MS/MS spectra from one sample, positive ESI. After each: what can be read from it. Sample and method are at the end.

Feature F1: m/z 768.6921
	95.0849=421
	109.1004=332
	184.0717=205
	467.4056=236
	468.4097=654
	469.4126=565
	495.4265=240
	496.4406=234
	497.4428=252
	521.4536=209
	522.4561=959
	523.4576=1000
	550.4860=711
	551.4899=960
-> Ion formula probably C47H92NO6+. What was isolated is the M+2 isotope of that ion. (p = 0.88). Elutes at 67.9 min.

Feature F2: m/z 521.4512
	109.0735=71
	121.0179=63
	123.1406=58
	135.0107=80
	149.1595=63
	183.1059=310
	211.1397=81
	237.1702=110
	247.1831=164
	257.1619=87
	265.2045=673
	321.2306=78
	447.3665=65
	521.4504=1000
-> Composition C33H61O4+; not identified further. A better scan would help confirm this. Some main peaks are unassigned, so the spectrum may be mixed. Elutes at 68.0 min.

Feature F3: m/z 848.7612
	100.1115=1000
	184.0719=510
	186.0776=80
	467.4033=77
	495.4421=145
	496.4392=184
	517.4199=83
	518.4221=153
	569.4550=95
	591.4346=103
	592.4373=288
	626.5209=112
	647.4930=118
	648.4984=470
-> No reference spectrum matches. Formula: undetermined. Fragments with one fitting formula: 100.1115 C6H14N+. Elutes at 68.1 min.

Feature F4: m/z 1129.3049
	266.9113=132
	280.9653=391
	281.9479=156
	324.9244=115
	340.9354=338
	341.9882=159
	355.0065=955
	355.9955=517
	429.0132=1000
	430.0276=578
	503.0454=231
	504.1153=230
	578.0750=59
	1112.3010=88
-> Reads as siloxane background ion. A better scan would help confirm this. (p = 0.93). Elutes at 68.1 min.

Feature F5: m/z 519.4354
	93.0693=148 "C7H9+"
	95.0850=1000 "C7H11+"
	97.1006=123 "C7H13+"
	107.0849=123 "C8H11+"
	109.1005=673 "C8H13+"
	121.1004=161 "C9H13+"
	123.1160=276 "C9H15+"
	133.1003=102 "C10H13+"
	135.1159=85 "C10H15+"
	137.1315=90 "C10H17+"
	147.1155=79 "C11H15+"
	183.1727=127 "C12H23O+"
	263.2349=111 "C18H31O+"
	519.4369=114 "C33H59O4+ precursor"
-> Likely formula C33H60O5 ([M+H-H2O]+, ion C33H59O4+). (p = 0.88). Elutes at 68.2 min.

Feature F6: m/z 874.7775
	95.0845=27
	100.0746=39
	100.1116=1000 "C6H14N+"
	150.0318=19
	152.1532=22
	184.0724=134 "C9H12O4+•"
	214.0039=19
	299.9633=22
	303.2657=46 "C21H35O+"
	312.2876=22
	362.3041=35
	495.4362=55 "C31H59O4+"
	554.7966=23
	655.9818=23
-> Ion formula probably C55H104NO6+. (p = 0.84). Elutes at 68.2 min.

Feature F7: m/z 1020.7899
	311.2887=43
	387.2867=41 "C25H39O3+"
	647.6381=102
	673.5658=336 "C50H73+"
	674.6310=29
	675.5735=1000
	676.4576=31
	677.5733=85
	697.5319=159
	699.5547=312
	701.6437=82
	723.6500=65
	985.8226=51
	1003.7717=749 "C67H103O6+"
-> Composition C67H106NO6+; not identified further. A better scan would help confirm this. (p = 0.94). Elutes at 68.3 min.

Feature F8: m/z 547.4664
	93.0694=160 "C7H9+"
	95.0850=1000 "C7H11+"
	97.1006=173 "C7H13+"
	107.0849=135 "C8H11+"
	109.1005=626 "C8H13+"
	111.1162=123 "C8H15+"
	121.1004=198 "C9H13+"
	123.1161=436 "C9H15+"
	133.1003=142 "C10H13+"
	135.1159=155 "C10H15+"
	137.1317=181 "C10H17+"
	211.2037=199 "C14H27O+"
	263.2350=281 "C18H31O+"
	547.4681=817 "C35H63O4+ precursor"
-> Likely formula C35H64O5 ([M+H-H2O]+, ion C35H63O4+). Class: Glycerolipids. (p = 0.89). Elutes at 68.3 min.

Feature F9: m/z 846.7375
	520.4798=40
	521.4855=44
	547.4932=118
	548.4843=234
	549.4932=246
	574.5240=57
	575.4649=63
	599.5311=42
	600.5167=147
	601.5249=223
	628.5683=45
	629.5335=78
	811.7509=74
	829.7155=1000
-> Ion formula probably C53H98NO6+. What was isolated is the M+2 isotope of that ion. Elutes at 68.4 min.

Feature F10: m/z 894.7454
	313.1987=57 "C17H29O5+"
	547.4928=234
	573.5049=414 "C34H69O6+"
	575.5070=212
	595.4647=46
	597.4806=182
	599.5435=70
	601.6127=50
	621.5282=142 "C38H71NO5+•"
	623.5381=120 "C42H71O3+"
	625.5406=102 "C41H71NO3+•"
	649.5111=192
	859.7437=67
	877.7195=1000 "C57H97O6+"
-> Ion formula probably C57H100NO6+. Class: Glycerolipids. (p = 0.88). Elutes at 68.5 min.

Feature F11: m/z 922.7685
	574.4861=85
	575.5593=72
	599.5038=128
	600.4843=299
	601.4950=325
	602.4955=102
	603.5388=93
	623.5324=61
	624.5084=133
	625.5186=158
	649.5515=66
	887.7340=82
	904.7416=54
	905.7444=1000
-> Ion formula probably C59H102NO6+. What was isolated is the M+2 isotope of that ion. (p = 0.76). Elutes at 68.6 min.

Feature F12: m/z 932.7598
	311.2425=53
	337.2894=55
	587.5460=1000
	599.5454=91
	601.6012=48
	611.5560=329 "C38H75O5+"
	613.5611=59
	623.5714=52 "C43H75O2+"
	635.5638=130
	647.5186=185 "C40H71O6+"
	659.5399=50
	897.7498=49
	900.8486=62
	915.7977=635
-> Ion formula probably C60H102NO6+. (p = 0.58). Elutes at 68.6 min.

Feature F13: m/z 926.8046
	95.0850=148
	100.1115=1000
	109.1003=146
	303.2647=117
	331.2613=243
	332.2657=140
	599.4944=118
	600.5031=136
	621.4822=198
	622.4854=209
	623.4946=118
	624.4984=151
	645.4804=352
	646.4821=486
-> Ion formula probably C59H108NO6+. Elutes at 68.6 min.

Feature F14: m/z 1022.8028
	91.0537=1000 "C7H7+"
	93.0693=668 "C7H9+"
	95.0850=622 "C7H11+"
	105.0692=711 "C8H9+"
	107.0847=555 "C8H11+"
	117.0691=578 "C9H9+"
	119.0847=782 "C9H11+"
	121.1002=601 "C9H13+"
	131.0847=798 "C10H11+"
	133.1003=540 "C10H13+"
	145.1000=541 "C11H13+"
	159.1155=455 "C12H15+"
	201.1617=345 "C15H21+"
	675.5302=620 "C45H71O4+"
-> Ion formula probably C67H108NO6+. Elutes at 68.6 min.

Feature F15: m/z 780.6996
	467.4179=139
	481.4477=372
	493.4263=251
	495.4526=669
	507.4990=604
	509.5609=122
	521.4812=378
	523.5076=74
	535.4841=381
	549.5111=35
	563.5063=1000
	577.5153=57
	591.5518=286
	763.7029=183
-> Ion formula probably C48H94NO6+. Elutes at 68.7 min.

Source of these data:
Species: Mus musculus
Study design: Lipidomics of mouse lungs during normal postnatal development, comparing post-natal day 7, day 14 and adult animals. Lipid fractions from a modified Folch extraction were analysed by LC-MS/MS.
Method: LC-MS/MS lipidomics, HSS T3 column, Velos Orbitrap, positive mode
Material: lung
Strain: C57BL/6J
Dataset: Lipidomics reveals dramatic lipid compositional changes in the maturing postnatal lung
